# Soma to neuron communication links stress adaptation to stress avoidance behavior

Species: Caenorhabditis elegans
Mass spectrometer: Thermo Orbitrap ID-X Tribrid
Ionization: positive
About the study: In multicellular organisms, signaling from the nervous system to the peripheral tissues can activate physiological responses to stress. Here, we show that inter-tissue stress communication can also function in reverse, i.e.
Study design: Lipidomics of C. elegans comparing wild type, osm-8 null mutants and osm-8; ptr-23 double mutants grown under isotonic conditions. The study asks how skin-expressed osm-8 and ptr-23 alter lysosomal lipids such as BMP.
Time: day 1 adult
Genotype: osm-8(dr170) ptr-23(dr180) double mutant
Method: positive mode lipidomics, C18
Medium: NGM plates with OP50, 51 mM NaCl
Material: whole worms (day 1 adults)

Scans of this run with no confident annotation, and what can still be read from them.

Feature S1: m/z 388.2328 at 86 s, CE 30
DOMINANT (>30%): m/z 184.1695 [C11H22NO+]
INTERMEDIATE (5-30%): m/z 84.0807 [C5H10N+] / 88.1120 [C5H14N+] / 231.0951
MINOR (<5%): m/z 58.9195 / 108.9950 / 128.1074 / 184.1484 / 248.1219 / 332.1348
Interpretation: Tentative composition C19H34NO7+. This scan alone may not settle the call. (p = 0.84) The spectrum may be mixed.

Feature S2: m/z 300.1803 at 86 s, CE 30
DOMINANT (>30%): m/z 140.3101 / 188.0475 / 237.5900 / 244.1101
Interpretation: Tentative composition C15H26NO5+. This scan alone may not settle the call. Some main peaks are unassigned, so the spectrum may be mixed. The spectrum may be mixed.

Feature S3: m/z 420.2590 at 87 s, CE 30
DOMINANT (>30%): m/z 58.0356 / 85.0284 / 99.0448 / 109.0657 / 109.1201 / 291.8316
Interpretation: Tentative composition C20H38NO8+. This scan alone may not settle the call.

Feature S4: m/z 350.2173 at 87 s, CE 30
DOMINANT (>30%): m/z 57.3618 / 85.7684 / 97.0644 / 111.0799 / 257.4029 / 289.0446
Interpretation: Tentative composition C16H32NO7+. Some main peaks are unassigned, so the spectrum may be mixed.

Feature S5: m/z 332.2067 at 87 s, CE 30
DOMINANT (>30%): m/z 88.1121 [C5H14N+] / 91.0306 / 97.0647 [C6H9O+] / 99.0439 [C5H7O2+] / 147.8435 / 163.0337 / 169.0856 [C9H13O3+] / 319.1453
Interpretation: Tentative composition C16H30NO6+. This scan alone may not settle the call. (p = 0.71)

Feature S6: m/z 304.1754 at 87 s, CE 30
DOMINANT (>30%): m/z 91.0540 [C7H7+] / 212.2366
INTERMEDIATE (5-30%): m/z 169.0853 [C9H13O3+]
Interpretation: Tentative composition C14H26NO6+. This scan alone may not settle the call. (p = 0.83) The spectrum may be mixed.

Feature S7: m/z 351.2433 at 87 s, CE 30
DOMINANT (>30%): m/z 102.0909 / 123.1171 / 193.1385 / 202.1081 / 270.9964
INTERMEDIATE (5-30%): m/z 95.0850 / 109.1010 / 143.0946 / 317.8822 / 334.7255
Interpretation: By mass alone: 109.1010 C8H13+, 102.0909 C5H12NO+, 95.0850 C7H11+. The spectrum may be mixed.

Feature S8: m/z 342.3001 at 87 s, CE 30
DOMINANT (>30%): m/z 88.1122 [C5H14N+] / 183.4473
Interpretation: Composition C20H40NO3+; not identified further. This scan alone may not settle the call. (p = 0.97) The spectrum may be mixed.

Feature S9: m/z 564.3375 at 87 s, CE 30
DOMINANT (>30%): m/z 113.0595 [C6H9O2+]
INTERMEDIATE (5-30%): m/z 88.1121 [C5H14N+] / 97.0644 [C6H9O+] / 184.0723 / 230.2427 / 273.2744 / 380.2802 / 491.9427
Interpretation: Tentative composition C27H50NO11+. This scan alone may not settle the call. (p = 0.88)

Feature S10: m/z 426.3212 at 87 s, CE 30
DOMINANT (>30%): m/z 88.1121 [C5H14N+] / 102.0912 [C5H12NO+] / 102.1273 [C6H16N+] / 131.1506 / 187.1127 / 254.2475 [C16H32NO+] / 426.3225 [C24H44NO5+ (precursor)]
Interpretation: Tentative composition C24H44NO5+. This scan alone may not settle the call. (p = 0.89) The spectrum may be mixed.

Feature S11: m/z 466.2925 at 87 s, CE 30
DOMINANT (>30%): m/z 55.0179 [C3H3O+] / 104.1069 [C5H14NO+] / 184.0732 [C5H15NO4P+] / 225.1116 [C12H17O4+]
INTERMEDIATE (5-30%): m/z 81.0696 [C6H9+] / 109.0644 [C7H9O+] / 448.2825 [C22H43NO6P+ (loss of H2O)] / 466.2916 [C22H45NO7P+ (precursor)]
Interpretation: Tentatively the lipid LPC 14:1 (C22H44NO7P, [M+H]+). (p = 0.63) The spectrum may be mixed.

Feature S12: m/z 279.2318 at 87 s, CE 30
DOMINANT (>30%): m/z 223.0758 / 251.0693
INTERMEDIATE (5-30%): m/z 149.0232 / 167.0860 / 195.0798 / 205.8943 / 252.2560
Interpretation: Composition C18H31O2+; not identified further. This scan alone may not settle the call. Some main peaks are unassigned, so the spectrum may be mixed. The spectrum may be mixed.

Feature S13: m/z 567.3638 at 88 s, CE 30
DOMINANT (>30%): m/z 485.2856 [C24H41N2O8+ (loss of C6H10)] / 567.3644 [C30H51N2O8+ (precursor)]
INTERMEDIATE (5-30%): m/z 63.0406 / 84.0806 [C5H10N+] / 123.1168 [C9H15+] / 166.1587 [C11H20N+] / 284.1850 [C15H26NO4+] / 285.1795 [C14H25N2O4+]
MINOR (<5%): m/z 202.1075 [C9H16NO4+] / 245.1494 [C11H21N2O4+]
Interpretation: Tentative composition C30H51N2O8+. This scan alone may not settle the call. (p = 0.73)

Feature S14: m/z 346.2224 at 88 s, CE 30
DOMINANT (>30%): m/z 79.9462 / 95.0845 [C7H11+] / 97.0646 [C6H9O+] / 123.0806 [C8H11O+] / 279.9747
Interpretation: Tentative composition C17H32NO6+. (p = 0.54)

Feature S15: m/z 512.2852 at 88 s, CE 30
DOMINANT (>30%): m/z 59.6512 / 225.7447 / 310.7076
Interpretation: Tentative composition C26H42NO9+. This scan alone may not settle the call. Some main peaks are unassigned, so the spectrum may be mixed.

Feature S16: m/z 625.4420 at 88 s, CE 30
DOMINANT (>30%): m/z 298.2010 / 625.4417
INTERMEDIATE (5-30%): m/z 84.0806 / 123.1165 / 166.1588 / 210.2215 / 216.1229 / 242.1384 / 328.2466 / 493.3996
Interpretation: Tentative formulas, best first: C34H61N2O8+, score 0.89. If C34H61N2O8+: assigned ions: 493.3996 C29H53N2O4+, 328.2466 C18H34NO4+, 298.2010 C16H28NO4+, 242.1384 C12H20NO4+, 216.1229 C10H18NO4+, 210.2215 C14H28N+, 166.1588 C11H20N+, 123.1165 C9H15+, 84.0806 C5H10N+.

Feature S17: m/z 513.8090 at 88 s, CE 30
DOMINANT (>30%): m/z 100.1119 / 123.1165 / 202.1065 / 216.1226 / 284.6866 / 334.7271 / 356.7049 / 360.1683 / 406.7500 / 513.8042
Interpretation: By mass alone: 123.1165 C9H15+, 100.1119 C6H14N+. The spectrum may be mixed.

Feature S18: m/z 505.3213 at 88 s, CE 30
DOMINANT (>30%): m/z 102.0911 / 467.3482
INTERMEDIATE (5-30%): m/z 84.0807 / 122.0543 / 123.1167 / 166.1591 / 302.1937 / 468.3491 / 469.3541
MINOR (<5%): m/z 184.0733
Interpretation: By mass alone: 166.1591 C11H20N+, 123.1167 C9H15+, 102.0911 C5H12NO+, 84.0807 C5H10N+.

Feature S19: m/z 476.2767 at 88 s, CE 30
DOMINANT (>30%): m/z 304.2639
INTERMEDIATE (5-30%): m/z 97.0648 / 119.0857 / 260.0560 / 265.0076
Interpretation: Tentative composition C23H43NO7P+. The spectrum may be mixed.

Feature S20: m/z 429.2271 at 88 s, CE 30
DOMINANT (>30%): m/z 119.0852 [C9H11+] / 133.1010 [C10H13+] / 331.1287
INTERMEDIATE (5-30%): m/z 60.0367 / 123.1173 [C9H15+] / 216.1241 / 285.8270 / 287.6927 / 308.0065 / 353.7909
Interpretation: Tentative composition C25H33O6+. This scan alone may not settle the call. (p = 0.87)

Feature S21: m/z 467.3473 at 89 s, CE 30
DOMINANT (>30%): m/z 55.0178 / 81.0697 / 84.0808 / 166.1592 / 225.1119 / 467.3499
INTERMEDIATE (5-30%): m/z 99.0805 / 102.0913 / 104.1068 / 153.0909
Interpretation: Tentative formulas, best first: C26H47N2O5+, score 0.76. If C26H47N2O5+: peaks explained: 225.1119 C12H17O4+, 166.1592 C11H20N+, 153.0909 C9H13O2+, 104.1068 C5H14NO+, 102.0913 C5H12NO+, 99.0805 C6H11O+, 84.0808 C5H10N+, 81.0697 C6H9+, 55.0178 C3H3O+. The spectrum may be mixed.

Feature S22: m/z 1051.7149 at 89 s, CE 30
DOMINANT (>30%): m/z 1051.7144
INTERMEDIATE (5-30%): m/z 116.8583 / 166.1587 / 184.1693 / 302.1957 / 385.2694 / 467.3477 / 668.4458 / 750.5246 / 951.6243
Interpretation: By mass alone: 166.1587 C11H20N+.

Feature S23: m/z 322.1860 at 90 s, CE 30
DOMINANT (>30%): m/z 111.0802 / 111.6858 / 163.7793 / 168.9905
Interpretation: Tentative composition C14H28NO7+. Another ion of the same compound would help confirm this. Some main peaks are unassigned, so the spectrum may be mixed.

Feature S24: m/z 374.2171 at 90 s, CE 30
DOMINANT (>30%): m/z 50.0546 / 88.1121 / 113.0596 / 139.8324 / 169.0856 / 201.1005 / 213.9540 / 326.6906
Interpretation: Tentative composition C18H32NO7+. This scan alone may not settle the call. The spectrum may be mixed.

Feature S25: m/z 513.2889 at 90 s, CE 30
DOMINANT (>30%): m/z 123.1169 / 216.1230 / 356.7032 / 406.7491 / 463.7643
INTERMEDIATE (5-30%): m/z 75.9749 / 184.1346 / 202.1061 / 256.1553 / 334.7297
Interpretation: Tentative composition C26H42NO9+. What was isolated is the M+1 isotope of that ion. The spectrum may be mixed.

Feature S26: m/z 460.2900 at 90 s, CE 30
DOMINANT (>30%): m/z 119.0853 [C9H11+] / 135.0802 [C9H11O+]
INTERMEDIATE (5-30%): m/z 129.0547 [C6H9O3+]
MINOR (<5%): m/z 69.0333 [C4H5O+] / 107.0854 / 120.0889 / 133.0651 / 147.0658 [C6H11O4+] / 281.1375 / 415.2116
Interpretation: Tentative composition C23H42NO8+. The call may need more than this one scan. (p = 0.52) The spectrum may be mixed.

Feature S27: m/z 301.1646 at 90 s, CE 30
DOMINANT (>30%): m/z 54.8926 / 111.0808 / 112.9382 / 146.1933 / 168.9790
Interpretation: Tentative composition C15H25O6+. This scan alone may not settle the call. Some main peaks are unassigned, so the spectrum may be mixed. The spectrum may be mixed.

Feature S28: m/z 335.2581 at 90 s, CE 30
DOMINANT (>30%): m/z 101.0599 [C5H9O2+] / 119.0849 [C9H11+] / 123.1165 [C9H15+] / 132.1208 / 153.0909 [C9H13O2+] / 196.8684 / 202.1066 / 317.2490
Interpretation: Tentative composition C21H35O3+. (p = 0.76) The spectrum may be mixed.
Chance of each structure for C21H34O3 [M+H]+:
  CC12CCC(O)CC1CCC1C2CCC2(C)C1CCC21OCCO1: 0.10
  CC1CCC2(C)C(CCCC2(C)C)C1(C)CCC1=CC(=O)OC1O: 0.05
  CC12CCC3C(CCC4CC5(CCC43C)OCCO5)C1CCC2O: 0.04
  other: 0.81

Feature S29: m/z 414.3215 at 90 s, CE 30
DOMINANT (>30%): m/z 119.0853 [C9H11+]
MINOR (<5%): m/z 133.0645 / 135.0807
Interpretation: Tentative composition C23H44NO5+. (p = 0.51) The spectrum may be mixed.

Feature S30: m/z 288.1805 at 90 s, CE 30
DOMINANT (>30%): m/z 88.0756 [C4H10NO+] / 106.0859 [C4H12NO2+]
INTERMEDIATE (5-30%): m/z 113.0596 [C6H9O2+] / 169.1226 [C10H17O2+] / 227.2012 / 246.7873
Interpretation: Composition C14H26NO5+; not identified further. This scan alone may not settle the call. (p = 0.94) The spectrum may be mixed.

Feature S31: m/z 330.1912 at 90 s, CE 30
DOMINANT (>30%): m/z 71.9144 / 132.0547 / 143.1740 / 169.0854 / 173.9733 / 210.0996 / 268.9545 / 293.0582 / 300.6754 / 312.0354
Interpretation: Tentative composition C16H28NO6+. This scan alone may not settle the call. Some main peaks are unassigned, so the spectrum may be mixed. The spectrum may be mixed.

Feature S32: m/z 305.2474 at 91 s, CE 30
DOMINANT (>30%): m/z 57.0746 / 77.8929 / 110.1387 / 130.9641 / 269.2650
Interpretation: Composition C20H33O2+; not identified further. Another ion of the same compound would help confirm this. The spectrum may be mixed.

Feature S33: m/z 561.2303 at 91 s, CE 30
DOMINANT (>30%): m/z 561.2300 [C27H38NaO11+ (precursor)]
INTERMEDIATE (5-30%): m/z 225.1119 [C12H17O4+] / 489.2070
MINOR (<5%): m/z 81.0694 [C6H9+] / 88.1118 / 148.8728 / 167.9659 [C4HNaO6+•] / 184.0720 [C9H12O4+•] / 241.0251 / 504.3225
Interpretation: C27H38NaO11+; most likely C27H38O11 as [M+Na]+. No structure assigned. Likely class: Carboxylic acids and derivatives. Another ion of the same compound would help confirm this. (p = 0.80)

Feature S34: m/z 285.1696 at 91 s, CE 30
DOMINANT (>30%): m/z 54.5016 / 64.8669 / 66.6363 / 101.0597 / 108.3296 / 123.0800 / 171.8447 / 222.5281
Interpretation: Tentative composition C15H25O5+. Some main peaks are unassigned, so the spectrum may be mixed. The spectrum may be mixed.
